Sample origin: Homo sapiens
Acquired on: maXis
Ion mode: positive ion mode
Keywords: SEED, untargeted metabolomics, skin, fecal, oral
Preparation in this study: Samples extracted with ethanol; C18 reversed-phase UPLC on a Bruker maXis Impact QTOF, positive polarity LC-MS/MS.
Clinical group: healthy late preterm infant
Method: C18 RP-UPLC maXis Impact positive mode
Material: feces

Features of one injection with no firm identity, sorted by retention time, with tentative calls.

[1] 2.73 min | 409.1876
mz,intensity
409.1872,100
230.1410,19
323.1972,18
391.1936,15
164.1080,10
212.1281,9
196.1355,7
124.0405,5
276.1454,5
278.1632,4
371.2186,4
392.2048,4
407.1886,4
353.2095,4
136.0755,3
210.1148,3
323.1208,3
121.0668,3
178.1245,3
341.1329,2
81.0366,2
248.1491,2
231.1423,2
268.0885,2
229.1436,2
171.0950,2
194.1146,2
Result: Tentative composition C19H30NaO8+. A better scan would help confirm this.

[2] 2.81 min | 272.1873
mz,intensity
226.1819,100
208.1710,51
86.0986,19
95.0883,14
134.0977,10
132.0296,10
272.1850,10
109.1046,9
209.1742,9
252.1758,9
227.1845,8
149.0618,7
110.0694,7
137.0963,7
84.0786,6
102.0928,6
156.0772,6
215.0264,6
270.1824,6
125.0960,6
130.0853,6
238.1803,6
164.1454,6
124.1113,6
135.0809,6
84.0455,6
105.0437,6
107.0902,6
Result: Likely formula C14H25NO4 ([M+H]+, ion C14H26NO4+). Class: Carboxylic acids and derivatives.
Peak formulas, by exact mass: m/z 84.0455 C4H6NO+; m/z 102.0928 C5H12NO+; m/z 124.1113 C8H14N+; m/z 125.0960 C8H13O+; m/z 132.0296 C4H6NO4+; m/z 134.0977 C9H12N+; m/z 135.0809 C9H11O+; m/z 137.0963 C9H13O+; m/z 149.0618 C9H9O2+; m/z 164.1454 C11H18N+; m/z 208.1710 C13H22NO+ loss of CH2O2 + H2O; m/z 226.1819 C13H24NO2+ loss of CH2O2

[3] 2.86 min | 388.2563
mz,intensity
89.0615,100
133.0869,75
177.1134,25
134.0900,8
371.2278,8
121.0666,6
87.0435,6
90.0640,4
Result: Likely Octaethylene glycol, OCCOCCOCCOCCOCCOCCOCCOCCO (C16H34O9, [M+NH4]+). Class: Organooxygen compounds.
Possible structures for C16H34O9 [M+NH4]+ (probability): 0.87 Octaethylene glycol, OCCOCCOCCOCCOCCOCCOCCOCCO; 0.13 something else
Peak formulas, by exact mass: m/z 87.0435 C4H7O2+; m/z 89.0615 C4H9O2+ from *CCOCCO; m/z 121.0666 C8H9O+; m/z 133.0869 C6H13O3+ from *CCOCCOCCO; m/z 177.1134 C8H17O4+ from *CCOCCOCCOCCO; m/z 371.2278 C16H35O9+ loss of NH3

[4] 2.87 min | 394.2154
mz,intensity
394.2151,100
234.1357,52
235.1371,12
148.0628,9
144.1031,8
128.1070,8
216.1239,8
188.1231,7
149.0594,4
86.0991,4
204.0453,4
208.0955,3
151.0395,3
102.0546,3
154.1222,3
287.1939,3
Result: Likely formula C23H27N3O3 ([M+H]+, ion C23H28N3O3+). A better scan would help confirm this.
Possible structures for C23H27N3O3 [M+H]+ (probability): 0.06 CCOc1cc(C(=O)N(C)CCCc2cc(-c3ccccc3)n[nH]2)ccc1OC; 0.04 CCOc1ccc(C(=O)NCCCc2cn(-c3ccccc3)nc2C)cc1OC; 0.04 CCOc1ccc(C(=O)N2CCCN(Cc3ccc(C#N)cc3)CC2)cc1OC; 0.86 something else
Peak formulas, by exact mass: m/z 102.0546 C4H8NO2+; m/z 128.1070 C7H14NO+; m/z 144.1031 C7H14NO2+; m/z 151.0395 C8H7O3+; m/z 154.1222 C9H16NO+; m/z 394.2151 C23H28N3O3+ precursor

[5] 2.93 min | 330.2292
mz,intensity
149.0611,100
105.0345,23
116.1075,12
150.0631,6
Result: Tentative composition C17H32NO5+. The call may need more than this one scan.
Peak formulas, by exact mass: m/z 105.0345 C7H5O+; m/z 149.0611 C9H9O2+

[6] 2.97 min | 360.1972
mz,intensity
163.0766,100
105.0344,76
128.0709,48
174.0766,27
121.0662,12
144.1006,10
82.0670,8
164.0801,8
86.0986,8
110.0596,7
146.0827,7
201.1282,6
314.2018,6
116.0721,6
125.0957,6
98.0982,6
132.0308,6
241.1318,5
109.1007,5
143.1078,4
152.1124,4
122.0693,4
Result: Tentatively Phe-Pro-Pro, NC(Cc1ccccc1)C(=O)N1CCCC1C(=O)N1CCCC1C(=O)O or a related isomer (C19H25N3O4, [M+H]+). A better scan would help confirm this.
Possible structures for C19H25N3O4 [M+H]+ (probability): 0.56 Phe-Pro-Pro, NC(Cc1ccccc1)C(=O)N1CCCC1C(=O)N1CCCC1C(=O)O; 0.44 something else
Peak formulas, by exact mass: m/z 82.0670 C5H8N+; m/z 98.0982 C6H12N+; m/z 105.0344 C7H5O+; m/z 109.1007 C8H13+; m/z 110.0596 C6H8NO+; m/z 116.0721 C5H10NO2+; m/z 121.0662 C8H9O+; m/z 125.0957 C8H13O+; m/z 128.0709 C6H10NO2+; m/z 132.0308 C4H6NO4+; m/z 143.1078 C8H15O2+; m/z 146.0827 C6H12NO3+; m/z 163.0766 C10H11O2+; m/z 174.0766 C7H12NO4+; m/z 201.1282 C14H17O+

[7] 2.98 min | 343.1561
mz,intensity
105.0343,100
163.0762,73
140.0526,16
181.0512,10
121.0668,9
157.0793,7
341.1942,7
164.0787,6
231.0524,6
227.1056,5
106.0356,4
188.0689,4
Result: Likely Di(propylene glycol) dibenzoate, CC(COCC(C)OC(=O)c1ccccc1)OC(=O)c1ccccc1 or a close isomer (C20H22O5, [M+H]+). Class: Benzene and substituted derivatives.
Possible structures for C20H22O5 [M+H]+ (probability): 0.29 Di(propylene glycol) dibenzoate, CC(COCC(C)OC(=O)c1ccccc1)OC(=O)c1ccccc1; 0.15 2-(2-benzoyloxypropoxy)propyl benzoate, CC(COC(=O)c1ccccc1)OCC(C)OC(=O)c1ccccc1; 0.11 3-(3-benzoyloxypropoxy)propyl benzoate, O=C(OCCCOCCCOC(=O)c1ccccc1)c1ccccc1; 0.06 2-(1-benzoyloxypropan-2-yloxy)propyl benzoate, CC(COC(=O)c1ccccc1)OC(C)COC(=O)c1ccccc1; 0.39 something else
Peak formulas, by exact mass: m/z 105.0343 C7H5O+; m/z 121.0668 C8H9O+; m/z 163.0762 C10H11O2+; m/z 181.0512 C9H9O4+

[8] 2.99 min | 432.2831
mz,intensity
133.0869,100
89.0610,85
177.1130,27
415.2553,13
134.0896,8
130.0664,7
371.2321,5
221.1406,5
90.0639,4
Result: Likely Nonaethylene glycol, OCCOCCOCCOCCOCCOCCOCCOCCOCCO (C18H38O10, [M+NH4]+). Class: Organooxygen compounds.
Possible structures for C18H38O10 [M+NH4]+ (probability): 0.87 Nonaethylene glycol, OCCOCCOCCOCCOCCOCCOCCOCCOCCO; 0.13 something else
Peak formulas, by exact mass: m/z 89.0610 C4H9O2+ from *CCOCCO; m/z 133.0869 C6H13O3+ from *CCOCCOCCO; m/z 177.1130 C8H17O4+ from *CCOCCOCCOCCO; m/z 221.1406 C10H21O5+ from *CCOCCOCCOCCOCCO; m/z 371.2321 C16H35O9+ from *OCCOCCOCCOCCOCCOCCOCCOCCO; m/z 415.2553 C18H39O10+ loss of NH3

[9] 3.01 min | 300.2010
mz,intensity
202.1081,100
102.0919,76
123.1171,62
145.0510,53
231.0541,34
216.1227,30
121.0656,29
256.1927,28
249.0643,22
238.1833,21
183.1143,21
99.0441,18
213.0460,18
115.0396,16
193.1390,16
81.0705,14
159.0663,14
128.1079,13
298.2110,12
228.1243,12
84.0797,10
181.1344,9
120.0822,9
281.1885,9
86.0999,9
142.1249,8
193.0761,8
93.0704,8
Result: Fragments with one fitting formula: 93.0704 C7H9+, 84.0797 C5H10N+, 81.0705 C6H9+. No confident formula. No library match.

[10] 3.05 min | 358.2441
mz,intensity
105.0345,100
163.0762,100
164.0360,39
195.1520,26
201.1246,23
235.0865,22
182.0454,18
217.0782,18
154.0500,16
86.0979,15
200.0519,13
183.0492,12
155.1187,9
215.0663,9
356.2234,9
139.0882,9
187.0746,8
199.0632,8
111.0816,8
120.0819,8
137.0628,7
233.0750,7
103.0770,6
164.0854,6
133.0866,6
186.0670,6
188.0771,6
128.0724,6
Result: Tentatively COCCOCCOCCOCCOCCOCCOCCO (C15H32O8, [M+NH4]+). A better scan would help confirm this.
Possible structures for C15H32O8 [M+NH4]+ (probability): 0.62 COCCOCCOCCOCCOCCOCCOCCO; 0.38 something else
Peak formulas, by exact mass: m/z 103.0770 C5H11O2+; m/z 105.0345 C7H5O+; m/z 111.0816 C7H11O+; m/z 133.0866 C6H13O3+; m/z 154.0500 C7H8NO3+; m/z 163.0762 C10H11O2+; m/z 183.0492 C5H11O7+

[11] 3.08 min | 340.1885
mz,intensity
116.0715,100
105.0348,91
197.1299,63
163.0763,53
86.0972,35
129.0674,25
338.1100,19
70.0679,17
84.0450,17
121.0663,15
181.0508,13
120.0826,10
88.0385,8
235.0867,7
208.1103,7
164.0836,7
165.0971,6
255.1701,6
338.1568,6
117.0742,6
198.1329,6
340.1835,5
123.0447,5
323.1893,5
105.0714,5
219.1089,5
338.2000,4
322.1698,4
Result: Likely formula C16H25N3O5 ([M+H]+, ion C16H26N3O5+).
Possible structures for C16H25N3O5 [M+H]+ (probability): 0.33 CCC(C)C(NC(=O)C1CCC(=O)N1)C(=O)N1CCCC1C(=O)O; 0.09 CC(C)CC(NC(=O)C1CCC(=O)N1)C(=O)N1CCCC1C(=O)O; 0.58 something else
Peak formulas, by exact mass: m/z 84.0450 C4H6NO+; m/z 86.0972 C5H12N+; m/z 88.0385 C3H6NO2+; m/z 105.0348 C7H5O+; m/z 105.0714 C8H9+; m/z 116.0715 C5H10NO2+; m/z 120.0826 C8H10N+; m/z 121.0663 C8H9O+; m/z 123.0447 C7H7O2+; m/z 129.0674 C5H9N2O2+; m/z 163.0763 C10H11O2+; m/z 164.0836 C8H10N3O+; m/z 181.0508 C9H9O4+; m/z 197.1299 C10H17N2O2+; m/z 255.1701 C13H23N2O3+ loss of C3H3NO2

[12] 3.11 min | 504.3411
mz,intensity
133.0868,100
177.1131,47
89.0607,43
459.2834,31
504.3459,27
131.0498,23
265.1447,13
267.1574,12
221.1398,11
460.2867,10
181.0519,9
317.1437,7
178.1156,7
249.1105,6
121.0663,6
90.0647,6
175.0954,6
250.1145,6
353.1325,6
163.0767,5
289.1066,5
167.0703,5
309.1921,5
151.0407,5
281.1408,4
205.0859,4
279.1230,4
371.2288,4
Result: Tentative composition C22H50NO11+.
Possible structures for C22H46O11 [M+NH4]+ (probability): 0.30 CCOCCOCCOCCOCCOCCOCCOCCOCCOCCOCCO; 0.70 something else
Peak formulas, by exact mass: m/z 89.0607 C4H9O2+; m/z 121.0663 C8H9O+; m/z 131.0498 C9H7O+; m/z 133.0868 C6H13O3+; m/z 151.0407 C8H7O3+; m/z 163.0767 C10H11O2+; m/z 167.0703 C9H11O3+; m/z 177.1131 C8H17O4+; m/z 181.0519 C9H9O4+; m/z 205.0859 C12H13O3+; m/z 221.1398 C10H21O5+; m/z 265.1447 C15H21O4+; m/z 317.1437 C11H25O10+; m/z 371.2288 C16H35O9+; m/z 459.2834 C20H43O11+ loss of C2H7N; m/z 504.3459 C22H50NO11+ precursor

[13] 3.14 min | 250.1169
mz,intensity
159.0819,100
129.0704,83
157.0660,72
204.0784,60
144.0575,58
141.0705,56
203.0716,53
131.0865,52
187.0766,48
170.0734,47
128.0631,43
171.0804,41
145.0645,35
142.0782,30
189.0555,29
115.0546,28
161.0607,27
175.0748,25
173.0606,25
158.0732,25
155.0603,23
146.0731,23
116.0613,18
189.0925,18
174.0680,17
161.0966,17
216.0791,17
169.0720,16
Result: Ion formula C14H17O4+; adduct and structure open. The selected precursor is its M+1 isotope peak.

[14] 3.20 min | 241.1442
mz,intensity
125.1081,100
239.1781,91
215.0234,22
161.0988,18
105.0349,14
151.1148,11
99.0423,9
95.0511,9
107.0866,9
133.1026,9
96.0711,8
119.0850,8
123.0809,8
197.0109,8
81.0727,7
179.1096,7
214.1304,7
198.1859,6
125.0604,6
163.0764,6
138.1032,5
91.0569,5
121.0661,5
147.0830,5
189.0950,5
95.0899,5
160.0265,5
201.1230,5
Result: Tentative composition C13H21O4+. The call may need more than this one scan. Some main peaks are unassigned, so the spectrum may be mixed.

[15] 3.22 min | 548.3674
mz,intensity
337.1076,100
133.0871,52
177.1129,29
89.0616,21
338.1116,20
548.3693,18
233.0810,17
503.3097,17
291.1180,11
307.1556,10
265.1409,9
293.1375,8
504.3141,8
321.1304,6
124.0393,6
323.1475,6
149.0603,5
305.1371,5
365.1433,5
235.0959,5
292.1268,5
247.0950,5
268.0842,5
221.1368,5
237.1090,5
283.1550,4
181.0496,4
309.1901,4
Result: Ion formula C24H54NO12+; adduct and structure open. A better scan would help confirm this.

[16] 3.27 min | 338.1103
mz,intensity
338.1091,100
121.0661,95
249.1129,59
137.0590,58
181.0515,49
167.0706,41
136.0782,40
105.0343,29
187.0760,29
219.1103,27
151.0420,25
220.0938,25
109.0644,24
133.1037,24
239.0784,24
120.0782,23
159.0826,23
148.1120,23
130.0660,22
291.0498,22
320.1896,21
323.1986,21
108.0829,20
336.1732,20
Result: Tentatively Diethylene glycol dibenzoate, O=C(OCCOCCOC(=O)c1ccccc1)c1ccccc1 (C18H18O5, [M+Na]+). The selected precursor is its M+1 isotope peak.

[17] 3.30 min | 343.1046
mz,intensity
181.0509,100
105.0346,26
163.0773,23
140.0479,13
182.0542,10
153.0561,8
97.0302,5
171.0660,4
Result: Tentatively COc1cc(C(=O)OCC2OC(O)C(O)C(O)C2O)cc(OC)c1O or a related isomer (C15H20O10, [M+H-H2O]+).
Possible structures for C15H20O10 [M+H-H2O]+ (probability): 0.30 COc1cc(C(=O)OCC2OC(O)C(O)C(O)C2O)cc(OC)c1O; 0.08 Benzoic acid + 1O, 2MeO, O-Hex, COc1cc(C(=O)OC2OC(CO)C(O)C(O)C2O)cc(OC)c1O; 0.05 COc1cc(C(=O)OC2C(O)OC(CO)C(O)C2O)cc(OC)c1O; 0.04 COc1cc(C(=O)OC2C(O)C(O)OC(CO)C2O)cc(OC)c1O (in silico); 0.53 something else
Peak formulas, by exact mass: m/z 97.0302 C5H5O2+; m/z 105.0346 C7H5O+; m/z 153.0561 C8H9O3+; m/z 163.0773 C10H11O2+; m/z 171.0660 C8H11O4+; m/z 181.0509 C9H9O4+

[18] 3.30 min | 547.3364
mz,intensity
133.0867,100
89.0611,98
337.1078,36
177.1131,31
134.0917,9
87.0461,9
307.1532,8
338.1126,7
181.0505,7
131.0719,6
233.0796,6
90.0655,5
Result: Likely dodecaethylene glycol, OCCOCCOCCOCCOCCOCCOCCOCCOCCOCCOCCOCCO (C24H50O13, [M+H]+). Class: Organooxygen compounds.
Possible structures for C24H50O13 [M+H]+ (probability): 0.77 dodecaethylene glycol, OCCOCCOCCOCCOCCOCCOCCOCCOCCOCCOCCOCCO; 0.23 something else
Peak formulas, by exact mass: m/z 89.0611 C4H9O2+ from *CCOCCO; m/z 131.0719 C6H11O3+; m/z 133.0867 C6H13O3+ from *CCOCCOCCO; m/z 177.1131 C8H17O4+ from *CCOCCOCCOCCO; m/z 181.0505 C9H9O4+

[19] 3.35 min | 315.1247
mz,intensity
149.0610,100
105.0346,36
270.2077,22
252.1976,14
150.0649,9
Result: Tentatively Diethylene glycol dibenzoate, O=C(OCCOCCOC(=O)c1ccccc1)c1ccccc1 or a related isomer (C18H18O5, [M+H]+). A better scan would help confirm this.
Possible structures for C18H18O5 [M+H]+ (probability): 0.32 Diethylene glycol dibenzoate, O=C(OCCOCCOC(=O)c1ccccc1)c1ccccc1; 0.04 COc1ccc2c(c1)OC1c3cc(OC)c(OC)cc3OCC21; 0.64 something else
Peak formulas, by exact mass: m/z 105.0346 C7H5O+; m/z 149.0610 C9H9O2+
